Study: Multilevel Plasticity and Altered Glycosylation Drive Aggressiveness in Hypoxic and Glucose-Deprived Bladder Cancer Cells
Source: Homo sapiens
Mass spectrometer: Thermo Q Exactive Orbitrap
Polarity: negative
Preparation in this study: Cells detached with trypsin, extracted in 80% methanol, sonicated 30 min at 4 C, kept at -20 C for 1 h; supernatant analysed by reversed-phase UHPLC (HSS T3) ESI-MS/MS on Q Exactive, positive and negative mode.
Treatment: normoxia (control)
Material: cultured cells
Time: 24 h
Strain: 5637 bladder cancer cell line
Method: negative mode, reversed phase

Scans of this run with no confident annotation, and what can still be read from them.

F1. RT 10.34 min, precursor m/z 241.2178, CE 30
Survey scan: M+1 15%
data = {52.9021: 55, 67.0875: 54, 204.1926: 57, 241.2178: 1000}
Ion formula probably C15H29O2-.

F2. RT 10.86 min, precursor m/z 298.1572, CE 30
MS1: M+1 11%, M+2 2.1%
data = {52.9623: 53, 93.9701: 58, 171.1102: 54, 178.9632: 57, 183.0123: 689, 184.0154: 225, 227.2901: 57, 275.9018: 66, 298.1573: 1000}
Likely formula C16H26O3S ([M-H]-, ion C16H25O3S-). Class: Benzene and substituted derivatives. The selected precursor is its M+1 isotope peak.

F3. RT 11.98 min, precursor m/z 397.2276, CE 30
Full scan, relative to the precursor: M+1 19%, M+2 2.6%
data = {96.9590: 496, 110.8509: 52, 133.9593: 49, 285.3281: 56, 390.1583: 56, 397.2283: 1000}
Ion formula probably C18H37O7S-. A better scan would help confirm this.

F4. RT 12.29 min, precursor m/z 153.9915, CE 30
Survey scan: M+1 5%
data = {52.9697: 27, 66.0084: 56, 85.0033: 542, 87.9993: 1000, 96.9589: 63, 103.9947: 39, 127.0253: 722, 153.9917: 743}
Ion formula probably C3H5ClNO4-. This ion alone may not settle the call. Much of the strong signal is not assigned to this ion.

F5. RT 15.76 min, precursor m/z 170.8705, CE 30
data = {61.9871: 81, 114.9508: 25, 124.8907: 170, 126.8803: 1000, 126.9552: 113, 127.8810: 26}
Reads as inorganic or metal-containing ion. The spectrum may be mixed.

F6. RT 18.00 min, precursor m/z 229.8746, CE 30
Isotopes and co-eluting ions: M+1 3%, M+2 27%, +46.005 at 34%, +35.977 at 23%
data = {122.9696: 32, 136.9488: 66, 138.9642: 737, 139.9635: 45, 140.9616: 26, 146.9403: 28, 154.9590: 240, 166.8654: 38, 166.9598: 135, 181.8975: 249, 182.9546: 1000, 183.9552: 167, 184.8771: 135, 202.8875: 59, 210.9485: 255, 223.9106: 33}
Reads as inorganic or metal-containing ion.
